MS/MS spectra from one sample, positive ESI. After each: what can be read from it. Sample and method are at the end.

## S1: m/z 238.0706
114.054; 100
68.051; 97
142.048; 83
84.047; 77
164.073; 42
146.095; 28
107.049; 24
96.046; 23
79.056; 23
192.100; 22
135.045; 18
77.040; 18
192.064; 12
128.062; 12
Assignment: Low-mass fragments fit 96.046 C5H6NO+. Retention 177 s.

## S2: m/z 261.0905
84.046; 100
167.082; 52 (C8H11N2O2+ (loss of C2H6O2S))
56.053; 41
133.032; 40 (C5H9O2S+)
213.087; 35 (C9H13N2O4+ (loss of CH4S))
150.059; 31 (C5H12NO2S+)
104.053; 26 (C4H10NS+)
61.013; 23
130.050; 13 (C5H8NO3+)
86.097; 9 (C5H12N+)
122.061; 6 (C7H8NO+)
94.066; 5 (C6H8N+)
190.125; 4
102.056; 4 (C4H8NO2+)
Assignment: The ion is C10H17N2O4S+. Class: Carboxylic acids and derivatives. Estimated probability 1.00. Retention 182 s.

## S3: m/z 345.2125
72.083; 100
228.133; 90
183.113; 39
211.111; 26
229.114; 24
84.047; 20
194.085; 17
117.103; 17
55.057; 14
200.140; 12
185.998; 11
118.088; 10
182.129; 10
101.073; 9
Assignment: The ion is C15H29N4O5+. A better scan would help confirm this. Much of the strong signal is not assigned to this ion. Retention 179 s.

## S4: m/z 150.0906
108.045; 100 (C6H6NO+ (loss of C3H6))
80.050; 76 (C5H6N+ (loss of C4H6O))
53.043; 33
78.038; 20
68.052; 19
55.057; 19
150.091; 18 (precursor)
96.044; 18 (C5H6NO+ (loss of C4H6))
70.068; 16
118.068; 14
61.013; 10
66.041; 10
132.080; 8 (C9H10N+ (loss of H2O))
140.049; 7
Assignment: Ion formula probably C9H12NO+. This ion alone may not settle the call. Estimated probability 0.50. Retention 177 s.

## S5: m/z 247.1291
72.083; 100
148.098; 77 (C6H14NO3+ (loss of C4H5NO2))
86.097; 52 (C5H12N+)
130.086; 47 (C6H12NO2+)
74.062; 42
56.053; 30
55.058; 24
74.026; 20
201.125; 18 (C9H17N2O3+ (loss of CH2O2))
132.103; 15 (C6H14NO2+)
144.030; 15 (C5H6NO4+)
158.078; 9
70.032; 9
84.047; 8
Assignment: C10H19N2O5+; most likely C10H18N2O5 as [M+H]+. No structure assigned. Estimated probability 0.89. Retention 176 s.

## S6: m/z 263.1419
86.098; 100 (C5H12N+)
69.071; 22
131.002; 21
191.021; 15
133.032; 13 (C5H9O2S+)
150.056; 12
98.976; 10
84.046; 9 (C4H6NO+)
56.053; 7
104.053; 7 (C4H10NS+)
167.080; 5
56.968; 4
152.051; 4
213.083; 3
Assignment: [M+H]+ of C11H22N2O3S; probably H-Ile-Met-OH, CCC(C)C(N)C(=O)NC(CCSC)C(=O)O or a near isomer. Class: Carboxylic acids and derivatives. Estimated probability 0.75. Retention 180 s.
Structure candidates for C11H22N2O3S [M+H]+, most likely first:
- H-Ile-Met-OH, CCC(C)C(N)C(=O)NC(CCSC)C(=O)O 0.75
- other 0.25

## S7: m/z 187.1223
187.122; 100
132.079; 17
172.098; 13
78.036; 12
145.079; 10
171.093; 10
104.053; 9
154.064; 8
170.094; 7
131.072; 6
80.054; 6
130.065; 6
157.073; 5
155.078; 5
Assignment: Ion formula probably C12H15N2+. The call may need more than this one scan. Retention 173 s.

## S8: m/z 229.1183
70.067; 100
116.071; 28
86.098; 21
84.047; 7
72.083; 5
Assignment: The ion is C10H17N2O4+. This ion alone may not settle the call. Much of the strong signal is not assigned to this ion. Retention 174 s.

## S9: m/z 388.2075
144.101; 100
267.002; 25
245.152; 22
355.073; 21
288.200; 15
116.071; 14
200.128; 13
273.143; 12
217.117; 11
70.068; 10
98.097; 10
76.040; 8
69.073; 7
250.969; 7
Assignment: Low-mass fragments fit 116.071 C5H10NO2+, 98.097 C6H12N+, 76.040 C2H6NO2+. Retention 177 s.

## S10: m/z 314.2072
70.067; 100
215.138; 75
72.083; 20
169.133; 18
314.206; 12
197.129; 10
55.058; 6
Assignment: C15H28N3O4+; most likely C15H27N3O4 as [M+H]+. No structure assigned. Much of the strong signal is not assigned to this ion. Retention 179 s.

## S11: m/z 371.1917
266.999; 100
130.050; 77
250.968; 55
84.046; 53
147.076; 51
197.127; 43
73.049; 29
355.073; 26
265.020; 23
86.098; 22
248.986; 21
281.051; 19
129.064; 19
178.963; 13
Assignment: Low-mass fragments fit 130.050 C5H8NO3+, 86.098 C5H12N+. Possible markers: 86.098 (leucine or isoleucine immonium). Retention 179 s.

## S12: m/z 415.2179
144.101; 100 (C7H14NO2+)
300.155; 36 (C13H22N3O5+)
189.123; 23 (C8H17N2O3+)
70.066; 17 (C4H8N+)
208.095; 13
231.095; 13 (C4H15N4O7+)
272.166; 12 (C17H22NO2+)
397.193; 11
283.011; 11
116.072; 9 (C5H10NO2+)
84.046; 8 (C4H6NO+)
227.101; 8
415.214; 7
167.120; 7
Assignment: C18H31N4O7+; most likely C18H30N4O7 as [M+H]+. No structure assigned. Class: Polypeptides. A better scan would help confirm this. Estimated probability 0.86. Retention 176 s.

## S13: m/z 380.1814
120.081; 100 (C8H10N+)
219.150; 53 (C13H19N2O+)
72.084; 22
247.145; 12 (C14H19N2O2+)
233.115; 8 (C9H17N2O5+)
103.057; 8
Assignment: Tentatively Val-Phe-Asp, CC(C)C(N)C(=O)NC(Cc1ccccc1)C(=O)NC(CC(=O)O)C(=O)O or a related isomer (C18H25N3O6, [M+H]+). Class: Polypeptides. Estimated probability 0.60. Retention 174 s.
Structure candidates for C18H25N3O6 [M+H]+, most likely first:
- Val-Phe-Asp, CC(C)C(N)C(=O)NC(Cc1ccccc1)C(=O)NC(CC(=O)O)C(=O)O 0.60
- other 0.40

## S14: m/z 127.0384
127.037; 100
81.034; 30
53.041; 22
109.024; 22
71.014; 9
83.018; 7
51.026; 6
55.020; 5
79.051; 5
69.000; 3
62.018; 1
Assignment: Precursor loses CH2O2 to 81.034. Low-mass fragments fit 71.014 C3H3O2+. Retention 173 s.

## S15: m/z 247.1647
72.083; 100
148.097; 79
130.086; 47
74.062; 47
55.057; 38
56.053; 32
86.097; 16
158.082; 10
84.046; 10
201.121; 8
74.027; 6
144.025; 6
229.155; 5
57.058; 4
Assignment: Low-mass fragments fit 158.082 C7H12NO3+, 148.097 C6H14NO3+, 86.097 C5H12N+. Possible markers: 86.097 (leucine or isoleucine immonium). Retention 177 s.

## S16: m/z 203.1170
160.076; 100 (C10H10NO+ (loss of C2H5N))
142.066; 71 (C10H8N+ (loss of C2H7NO))
132.044; 63 (C8H6NO+ (loss of C4H9N))
117.058; 47 (C8H7N+•)
115.055; 46 (C9H7+ (loss of C3H8N2O))
132.080; 45 (C9H10N+ (loss of C3H5NO))
203.118; 35
140.049; 24 (C10H6N+ (loss of C2H9NO))
118.066; 16 (C8H8N+ (loss of C4H7NO))
77.040; 16
104.050; 14 (C7H6N+ (loss of C5H9NO))
116.050; 13 (C8H6N+ (loss of C4H9NO))
130.065; 13 (C9H8N+ (loss of C3H7NO))
91.056; 10
Assignment: Tentatively 2'-methylspiro[1H-indole-3,3'-pyrrolidine]-2-one, CC1NCCC12C(=O)Nc1ccccc12 or a related isomer (C12H14N2O, [M+H]+). Estimated probability 0.51. Retention 180 s.
Structure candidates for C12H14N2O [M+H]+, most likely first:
- 2'-methylspiro[1H-indole-3,3'-pyrrolidine]-2-one, CC1NCCC12C(=O)Nc1ccccc12 0.38
- other 0.62

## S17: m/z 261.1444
86.098; 100 (C5H12N+)
84.045; 77 (C4H6NO+)
98.977; 50
198.113; 44 (C10H16NO3+ (loss of CH5NO2))
72.082; 41 (C4H10N+)
144.105; 28
244.115; 24
132.100; 20
243.117; 19
69.071; 18 (C5H9+)
189.104; 17
130.051; 17 (C5H8NO3+)
188.095; 15 (C11H12N2O+•)
55.057; 15
Assignment: Tentatively gamma-Glutamylleucine, CC(C)CC(NC(=O)CCC(N)C(=O)O)C(=O)O or a related isomer (C11H20N2O5, [M+H]+). Class: Carboxylic acids and derivatives. Estimated probability 0.57. Retention 176 s.
Structure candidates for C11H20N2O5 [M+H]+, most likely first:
- gamma-Glu-Ile, CCC(C)C(NC(=O)CCC(N)C(=O)O)C(=O)O 0.27
- gamma-Glutamylleucine, CC(C)CC(NC(=O)CCC(N)C(=O)O)C(=O)O 0.27
- Glu-Leu, CC(C)CC(NC(=O)C(N)CCC(=O)O)C(=O)O 0.04
- 2-[[(4S)-4-amino-4-carboxybutanoyl]amino]hexanoic acid, CCCCC(NC(=O)CCC(N)C(=O)O)C(=O)O 0.03
- other 0.39

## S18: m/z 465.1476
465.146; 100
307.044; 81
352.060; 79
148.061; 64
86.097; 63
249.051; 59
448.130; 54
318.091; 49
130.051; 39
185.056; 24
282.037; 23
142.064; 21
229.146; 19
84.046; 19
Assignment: Low-mass fragments fit 86.097 C5H12N+, 84.046 C4H6NO+. Possible markers: 86.097 (leucine or isoleucine immonium), 84.046 (glutamate or glutamine fragment). Retention 172 s.

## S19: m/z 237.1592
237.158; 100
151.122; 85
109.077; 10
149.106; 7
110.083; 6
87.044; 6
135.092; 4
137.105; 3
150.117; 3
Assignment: Candidate ion formulas, none certain: C13H21N2O2+ (71% of fragment height). If right, neutral C13H20N2O2, [M+H]+. If C13H21N2O2+: peaks explained: 151.122 C9H15N2+, 135.092 C8H11N2+, 109.077 C6H9N2+, 87.044 C4H7O2+. Retention 173 s.

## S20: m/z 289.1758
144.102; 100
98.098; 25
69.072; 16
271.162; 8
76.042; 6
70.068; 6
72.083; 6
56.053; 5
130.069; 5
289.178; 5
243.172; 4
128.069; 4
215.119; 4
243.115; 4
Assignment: Candidate ion formulas, none certain: C13H25N2O5+ (45% of fragment height). If right, neutral C13H24N2O5, [M+H]+. If C13H25N2O5+: main product ions: 243.172 C12H23N2O3+, 144.102 C7H14NO2+, 98.098 C6H12N+. Retention 173 s.

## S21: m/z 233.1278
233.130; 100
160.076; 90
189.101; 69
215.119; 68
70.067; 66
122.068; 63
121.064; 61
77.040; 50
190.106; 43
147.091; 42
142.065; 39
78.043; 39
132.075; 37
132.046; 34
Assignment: Ion formula probably C13H17N2O2+. Retention 172 s.

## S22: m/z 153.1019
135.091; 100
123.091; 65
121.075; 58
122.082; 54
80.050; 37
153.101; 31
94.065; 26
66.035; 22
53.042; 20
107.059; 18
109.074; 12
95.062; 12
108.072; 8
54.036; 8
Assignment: Ion formula probably C8H13N2O+. The call may need more than this one scan. Retention 182 s.

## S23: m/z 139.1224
72.082; 100
80.050; 87 (C5H6N+ (loss of C3H9N))
122.096; 24 (C8H12N+ (loss of NH3))
94.066; 23 (C6H8N+ (loss of C2H7N))
53.042; 16
68.050; 10 (C4H6N+ (loss of C4H9N))
55.056; 8
79.059; 7
78.035; 7
77.040; 7
67.055; 7 (C5H7+ (loss of C3H8N2))
105.070; 5
51.028; 4
65.039; 4
Assignment: C8H15N2+; most likely C8H14N2 as [M+H]+. No structure assigned. A better scan would help confirm this. Estimated probability 0.84. Retention 176 s.

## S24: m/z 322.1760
120.082; 100 (C8H10N+)
219.150; 40 (C13H19N2O+)
72.083; 28
103.055; 14 (C8H7+)
77.040; 8
55.060; 6
121.065; 5 (C8H9O+)
143.121; 4
93.073; 4
286.066; 4
148.072; 3
172.133; 3
247.150; 3
276.114; 3
Assignment: Tentatively Phe-Val-Gly, CC(C)C(NC(=O)C(N)Cc1ccccc1)C(=O)NCC(=O)O or a related isomer (C16H23N3O4, [M+H]+). Class: Polypeptides. Estimated probability 0.69. Retention 173 s.
Structure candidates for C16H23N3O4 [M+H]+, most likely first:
- Phe-Val-Gly, CC(C)C(NC(=O)C(N)Cc1ccccc1)C(=O)NCC(=O)O 0.69
- other 0.31

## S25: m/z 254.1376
105.070; 100 (C8H9+)
236.127; 87
77.040; 24
79.056; 24
103.055; 21 (C8H7+)
131.072; 15 (C9H9N+•)
146.095; 13
91.055; 12 (C7H7+)
134.097; 11 (C9H12N+)
190.088; 10 (C11H12NO2+ (loss of C2H8O2))
218.117; 10 (C13H16NO2+ (loss of 2 H2O))
176.104; 10
136.073; 9
123.049; 9
Assignment: C13H20NO4+; most likely C13H19NO4 as [M+H]+. No structure assigned. Estimated probability 0.78. Retention 180 s.

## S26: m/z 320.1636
72.083; 100
143.118; 62 (C7H15N2O+)
150.058; 56 (C5H12NO2S+)
221.097; 30 (C8H17N2O3S+ (loss of C5H9NO))
133.032; 26 (C5H9O2S+)
171.115; 22
121.066; 21 (C8H9O+)
161.092; 17 (C6H13N2O3+)
200.074; 16 (C9H14NO2S+)
81.034; 15 (C5H5O+)
219.137; 15 (C12H17N3O+•)
189.089; 13 (C10H11N3O+•)
86.098; 11
55.058; 10
Assignment: C13H26N3O4S+; most likely C13H25N3O4S as [M+H]+. No structure assigned. Estimated probability 0.91. Retention 174 s.

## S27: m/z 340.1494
120.082; 100 (C8H10N+)
166.087; 80 (C9H12NO2+)
147.079; 47 (C8H9N3+•)
175.073; 37 (C6H11N2O4+)
102.055; 21 (C4H8NO2+)
207.111; 20
60.049; 19
129.066; 18 (C5H9N2O2+)
253.118; 16 (C12H17N2O4+ (loss of C3H5NO2))
84.045; 15 (C4H6NO+)
172.079; 13
322.125; 12
103.054; 9 (C8H7+)
144.081; 9 (C10H10N+)
Assignment: Tentatively Ser-Ser-Phe, NC(CO)C(=O)NC(CO)C(=O)NC(Cc1ccccc1)C(=O)O or a related isomer (C15H21N3O6, [M+H]+). Class: Polypeptides. Estimated probability 0.58. Retention 174 s.
Structure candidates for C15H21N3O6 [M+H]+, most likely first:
- Ser-Ser-Phe, NC(CO)C(=O)NC(CO)C(=O)NC(Cc1ccccc1)C(=O)O 0.58
- other 0.42

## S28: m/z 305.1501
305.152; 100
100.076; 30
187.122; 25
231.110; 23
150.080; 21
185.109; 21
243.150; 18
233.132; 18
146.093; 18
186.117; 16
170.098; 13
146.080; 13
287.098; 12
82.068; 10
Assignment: Ion formula probably C16H21N2O4+. Retention 175 s.

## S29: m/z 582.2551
213.122; 100 (C8H15N5O2+•)
338.152; 98 (C19H20N3O3+)
582.255; 89 (precursor)
467.201; 83 (C20H29N5O8+•)
337.155; 62 (C20H21N2O3+)
258.108; 45 (C10H16N3O5+)
259.110; 40
241.086; 38 (C15H13O3+)
244.128; 35
227.101; 31
181.097; 29 (C9H13N2O2+)
209.092; 26
240.102; 17 (C15H14NO2+)
210.094; 17
Assignment: Ion formula probably C29H36N5O8+. Estimated probability 0.56. Retention 174 s.

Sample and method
Source given for the study: vinegar
MS platform: Agilent 5977B,  TripleTOF5600
Material: commercial vinegar
Data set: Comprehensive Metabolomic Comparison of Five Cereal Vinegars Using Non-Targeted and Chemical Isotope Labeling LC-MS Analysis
Tags: GC-MS, LC-MS
Accession: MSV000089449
